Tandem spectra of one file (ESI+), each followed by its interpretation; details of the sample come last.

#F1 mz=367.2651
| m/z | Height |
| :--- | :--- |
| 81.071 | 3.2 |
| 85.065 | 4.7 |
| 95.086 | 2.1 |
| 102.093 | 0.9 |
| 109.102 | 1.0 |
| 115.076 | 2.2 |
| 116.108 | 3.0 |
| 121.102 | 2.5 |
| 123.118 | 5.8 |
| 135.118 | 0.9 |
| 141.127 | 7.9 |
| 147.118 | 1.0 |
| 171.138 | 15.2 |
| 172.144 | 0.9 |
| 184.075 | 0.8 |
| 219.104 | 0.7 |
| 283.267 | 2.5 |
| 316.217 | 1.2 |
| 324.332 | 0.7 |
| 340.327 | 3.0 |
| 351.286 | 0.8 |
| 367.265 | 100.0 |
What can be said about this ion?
Small ions: 135.118 C10H15+, 123.118 C9H15+, 121.102 C9H13+, 109.102 C8H13+, 95.086 C7H11+, 81.071 C6H9+. Eluted at 5.9 min.

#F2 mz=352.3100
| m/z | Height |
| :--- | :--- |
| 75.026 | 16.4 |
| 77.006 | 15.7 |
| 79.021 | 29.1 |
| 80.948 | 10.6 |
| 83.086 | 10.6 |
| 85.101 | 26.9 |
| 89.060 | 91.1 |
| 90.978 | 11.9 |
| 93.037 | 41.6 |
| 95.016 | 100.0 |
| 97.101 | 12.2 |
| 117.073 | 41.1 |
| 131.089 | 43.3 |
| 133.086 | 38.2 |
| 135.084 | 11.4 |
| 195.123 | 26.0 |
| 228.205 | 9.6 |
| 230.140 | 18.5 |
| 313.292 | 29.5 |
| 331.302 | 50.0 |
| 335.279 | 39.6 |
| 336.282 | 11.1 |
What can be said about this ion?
Small ions: 97.101 C7H13+, 89.060 C4H9O2+, 85.101 C6H13+, 83.086 C6H11+. Often a marker: 89.060 (polyethylene glycol unit); isomers are possible. Eluted at 6.5 min.

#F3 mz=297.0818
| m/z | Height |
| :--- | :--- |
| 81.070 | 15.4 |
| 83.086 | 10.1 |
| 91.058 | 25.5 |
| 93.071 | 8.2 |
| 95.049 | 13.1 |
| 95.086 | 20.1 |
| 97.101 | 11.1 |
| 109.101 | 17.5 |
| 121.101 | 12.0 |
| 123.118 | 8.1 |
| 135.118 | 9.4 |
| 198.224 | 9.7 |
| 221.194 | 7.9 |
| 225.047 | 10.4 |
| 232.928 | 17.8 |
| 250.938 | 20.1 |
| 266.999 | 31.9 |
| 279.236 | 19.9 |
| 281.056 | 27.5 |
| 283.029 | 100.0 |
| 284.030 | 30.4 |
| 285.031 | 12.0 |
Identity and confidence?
Small ions: 135.118 C10H15+, 123.118 C9H15+, 97.101 C7H13+, 93.071 C7H9+, 83.086 C6H11+. Eluted at 5.7 min.

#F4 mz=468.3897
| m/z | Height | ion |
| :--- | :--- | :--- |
| 85.102 | 6.8 | C6H13+ |
| 89.060 | 100.0 |  |
| 90.064 | 4.6 |  |
| 129.988 | 11.4 |  |
| 133.086 | 81.5 |  |
| 177.112 | 22.5 |  |
| 226.257 | 7.2 |  |
| 239.152 | 6.5 |  |
| 254.287 | 4.4 | C17H36N+ |
| 265.966 | 5.3 |  |
| 283.175 | 73.9 | C12H27O7+ |
| 284.178 | 10.2 |  |
| 451.368 | 5.5 |  |
Best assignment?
Likely formula C24H50O7 ([M+NH4]+, ion C24H54NO7+). Likely class: Organooxygen compounds. Eluted at 6.6 min.
Candidates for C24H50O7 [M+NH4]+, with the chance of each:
  Hexaethylene glycol monododecyl ether, CCCCCCCCCCCCOCCOCCOCCOCCOCCOCCO (0.14)
  CCCCCCCCCCC(C)OCCOCCOCCOCCOCCOCCO (in silico) (0.10)
  CC(C)CC(C)CC(CC(C)C)OCCOCCOCCOCCOCCOCCO (0.05)
  something else (0.71)

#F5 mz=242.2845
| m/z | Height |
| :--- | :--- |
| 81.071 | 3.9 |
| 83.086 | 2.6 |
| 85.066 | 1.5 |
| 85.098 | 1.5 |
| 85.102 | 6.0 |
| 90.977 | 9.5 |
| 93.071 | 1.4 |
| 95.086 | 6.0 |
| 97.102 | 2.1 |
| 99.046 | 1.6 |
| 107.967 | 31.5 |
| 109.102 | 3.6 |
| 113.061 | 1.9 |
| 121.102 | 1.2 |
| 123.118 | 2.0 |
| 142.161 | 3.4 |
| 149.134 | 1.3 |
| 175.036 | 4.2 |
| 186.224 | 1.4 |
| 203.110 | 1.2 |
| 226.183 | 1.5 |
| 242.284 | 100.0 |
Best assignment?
Ion formula probably C16H36N+. Eluted at 6.6 min.

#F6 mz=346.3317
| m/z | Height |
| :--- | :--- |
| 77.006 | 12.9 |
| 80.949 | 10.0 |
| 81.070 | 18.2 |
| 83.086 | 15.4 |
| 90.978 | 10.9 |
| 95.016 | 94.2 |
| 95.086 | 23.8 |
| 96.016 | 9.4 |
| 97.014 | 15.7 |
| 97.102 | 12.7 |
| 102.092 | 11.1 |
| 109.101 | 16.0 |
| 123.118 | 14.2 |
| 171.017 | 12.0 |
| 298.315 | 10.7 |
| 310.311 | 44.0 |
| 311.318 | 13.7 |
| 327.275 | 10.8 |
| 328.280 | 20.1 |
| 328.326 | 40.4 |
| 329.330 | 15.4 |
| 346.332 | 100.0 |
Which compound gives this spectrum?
Ion formula probably C20H44NO3+. This scan alone may not settle the call. Eluted at 6.0 min.

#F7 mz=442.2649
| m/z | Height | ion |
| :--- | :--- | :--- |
| 81.071 | 13.0 | C6H9+ |
| 83.086 | 16.5 | C6H11+ |
| 90.978 | 22.1 |  |
| 95.086 | 4.6 | C7H11+ |
| 99.081 | 11.5 | C6H11O+ |
| 103.039 | 79.4 | C4H7O3+ |
| 119.086 | 3.5 |  |
| 123.117 | 24.7 | C9H15+ |
| 129.140 | 12.0 |  |
| 153.129 | 3.6 |  |
| 155.143 | 100.0 | C10H19O+ |
| 156.149 | 13.3 |  |
| 173.156 | 16.5 |  |
| 183.140 | 3.8 |  |
| 185.154 | 94.2 | C11H21O2+ |
| 186.160 | 13.3 |  |
| 203.167 | 15.3 |  |
| 215.164 | 19.2 | C12H23O3+ |
| 220.936 | 3.7 |  |
| 233.177 | 3.1 |  |
| 288.927 | 4.0 |  |
| 296.296 | 3.6 |  |
What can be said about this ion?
Likely formula C19H36O10 ([M+NH4]+, ion C19H40NO10+). Eluted at 6.3 min.

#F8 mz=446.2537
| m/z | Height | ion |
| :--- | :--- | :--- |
| 89.060 | 3.2 |  |
| 91.058 | 8.1 |  |
| 105.071 | 4.8 | C8H9+ |
| 107.087 | 8.9 | C8H11+ |
| 119.086 | 100.0 | C9H11+ |
| 120.089 | 12.4 |  |
| 129.056 | 8.4 | C6H9O3+ |
| 133.101 | 80.5 | C10H13+ |
| 134.106 | 10.1 |  |
| 135.080 | 35.2 | C9H11O+ |
| 147.067 | 5.9 |  |
| 149.096 | 34.5 | C10H13O+ |
| 158.966 | 3.4 |  |
| 225.045 | 3.2 |  |
| 359.032 | 5.2 |  |
| 360.036 | 6.9 |  |
| 361.035 | 5.8 |  |
| 429.231 | 3.1 |  |
Best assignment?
Likely formula C25H32O6 ([M+NH4]+, ion C25H36NO6+). Eluted at 5.8 min.
Candidates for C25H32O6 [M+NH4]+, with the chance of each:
  Cc1ccc(C2OC3COC(c4ccc(C(C)C)cc4)OC3C(C(O)CO)O2)cc1C (0.12)
  Cc1ccc(C2OCC3OC(c4ccc(C(C)C)cc4)OC(C(O)CO)C3O2)cc1C (0.04)
  something else (0.84)

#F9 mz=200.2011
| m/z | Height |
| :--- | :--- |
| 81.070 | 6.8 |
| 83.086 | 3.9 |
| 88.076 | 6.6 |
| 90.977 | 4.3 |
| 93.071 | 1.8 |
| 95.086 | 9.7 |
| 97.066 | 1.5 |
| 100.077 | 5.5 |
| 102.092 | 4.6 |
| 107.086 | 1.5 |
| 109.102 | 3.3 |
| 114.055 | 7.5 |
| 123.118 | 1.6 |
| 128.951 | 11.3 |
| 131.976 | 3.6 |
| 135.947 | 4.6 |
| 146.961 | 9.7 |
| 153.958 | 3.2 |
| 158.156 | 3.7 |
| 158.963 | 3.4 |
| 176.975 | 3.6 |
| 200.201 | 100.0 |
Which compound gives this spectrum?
Ion formula probably C12H26NO+. Eluted at 5.8 min.

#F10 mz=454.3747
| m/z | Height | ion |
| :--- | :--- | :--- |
| 81.071 | 6.6 | C6H9+ |
| 83.086 | 8.5 | C6H11+ |
| 85.101 | 16.3 | C6H13+ |
| 89.060 | 100.0 | C4H9O2+ |
| 95.086 | 10.2 | C7H11+ |
| 97.101 | 11.1 | C7H13+ |
| 98.984 | 12.5 |  |
| 109.103 | 5.7 | C8H13+ |
| 121.101 | 7.1 | C9H13+ |
| 133.086 | 60.2 | C6H13O3+ |
| 134.091 | 4.5 |  |
| 135.117 | 7.6 | C10H15+ |
| 155.010 | 28.2 |  |
| 177.112 | 17.6 | C8H17O4+ |
| 243.236 | 5.2 |  |
| 265.257 | 11.4 |  |
| 283.175 | 26.2 | C12H27O7+ |
| 284.183 | 4.8 |  |
| 339.290 | 76.5 | C21H39O3+ |
| 340.293 | 23.9 |  |
| 437.348 | 19.1 | C23H49O7+ (loss of NH3) |
| 438.360 | 4.6 |  |
Best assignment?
Likely formula C23H48O7 ([M+NH4]+, ion C23H52NO7+). Eluted at 6.4 min.
Candidates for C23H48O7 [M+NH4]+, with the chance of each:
  CCCCCCCCCCCOCCOCCOCCOCCOCCOCCO (0.36)
  something else (0.64)

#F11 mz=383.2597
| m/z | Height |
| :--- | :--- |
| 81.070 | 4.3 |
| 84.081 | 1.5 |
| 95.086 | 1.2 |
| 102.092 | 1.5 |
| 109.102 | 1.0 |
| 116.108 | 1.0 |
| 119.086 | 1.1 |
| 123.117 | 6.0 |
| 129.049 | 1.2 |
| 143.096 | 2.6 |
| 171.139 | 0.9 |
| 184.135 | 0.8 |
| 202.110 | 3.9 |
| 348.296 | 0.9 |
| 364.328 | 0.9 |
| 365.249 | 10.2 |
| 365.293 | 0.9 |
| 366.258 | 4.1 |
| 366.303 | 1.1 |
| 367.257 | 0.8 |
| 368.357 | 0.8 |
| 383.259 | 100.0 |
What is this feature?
Precursor loses H2O to 365.249. Small ions: 109.102 C8H13+, 95.086 C7H11+, 84.081 C5H10N+. Eluted at 5.7 min.

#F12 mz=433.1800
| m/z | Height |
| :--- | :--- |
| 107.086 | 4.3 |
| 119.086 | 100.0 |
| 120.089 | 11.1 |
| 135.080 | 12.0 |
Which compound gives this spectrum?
Candidate ion formulas, none certain: C22H29N2O5S+ (84% of fragment height). Eluted at 6.3 min.

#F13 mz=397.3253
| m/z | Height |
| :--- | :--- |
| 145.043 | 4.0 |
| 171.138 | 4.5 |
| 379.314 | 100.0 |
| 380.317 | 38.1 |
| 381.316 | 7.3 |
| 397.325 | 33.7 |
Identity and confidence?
Precursor loses H2O to 379.314. Candidate ion formulas, none certain: C26H41N2O+ (64% of fragment height). Eluted at 5.8 min.

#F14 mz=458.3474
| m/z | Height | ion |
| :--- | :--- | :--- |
| 81.071 | 6.2 | C6H9+ |
| 85.101 | 24.7 | C6H13+ |
| 87.045 | 5.8 | C4H7O2+ |
| 89.060 | 99.8 |  |
| 90.977 | 9.9 |  |
| 95.086 | 6.0 | C7H11+ |
| 119.086 | 71.7 | C9H11+ |
| 121.065 | 57.8 | C8H9O+ |
| 133.086 | 76.4 |  |
| 135.082 | 17.9 | C9H11O+ |
| 165.091 | 46.2 | C10H13O2+ |
| 177.115 | 12.7 |  |
| 209.120 | 16.6 |  |
| 247.209 | 16.2 |  |
| 291.236 | 18.5 |  |
| 315.180 | 100.0 | C16H27O6+ |
| 316.183 | 18.7 |  |
| 413.155 | 17.1 |  |
| 419.189 | 9.8 |  |
| 441.325 | 26.1 | C25H45O6+ (loss of NH3) |
| 442.330 | 11.0 |  |
| 447.355 | 5.1 |  |
What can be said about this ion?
[M+NH4]+ of C25H44O6; a weak lead is CCCCCCCCCc1ccc(OCCOCCOCCOCCOCCO)cc1 or something close to it. Eluted at 6.6 min.
Candidates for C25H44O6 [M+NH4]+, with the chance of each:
  CCCCCCC(C)(C)c1ccc(OCCOCCOCCOCCOCCO)cc1 (0.28)
  CCCCCCCCCc1ccc(OCCOCCOCCOCCOCCO)cc1 (0.14)
  something else (0.58)

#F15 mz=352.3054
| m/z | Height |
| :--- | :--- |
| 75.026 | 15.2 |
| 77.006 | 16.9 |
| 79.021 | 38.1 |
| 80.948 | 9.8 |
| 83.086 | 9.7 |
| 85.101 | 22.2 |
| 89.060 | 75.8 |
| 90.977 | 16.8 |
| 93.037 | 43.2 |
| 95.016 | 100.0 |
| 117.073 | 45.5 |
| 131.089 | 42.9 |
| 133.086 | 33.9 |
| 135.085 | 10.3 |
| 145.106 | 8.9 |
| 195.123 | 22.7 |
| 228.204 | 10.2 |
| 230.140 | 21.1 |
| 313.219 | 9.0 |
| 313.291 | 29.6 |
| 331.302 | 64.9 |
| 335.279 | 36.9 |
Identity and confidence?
Ion formula probably C18H42NO5+. This spectrum alone may not be enough to confirm it. Some main peaks are unassigned, so the spectrum may be mixed. Eluted at 6.6 min.

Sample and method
Instrument: Q Exactive
This injection: run type: blank
Project: hair follicles propimycin detection
Tags: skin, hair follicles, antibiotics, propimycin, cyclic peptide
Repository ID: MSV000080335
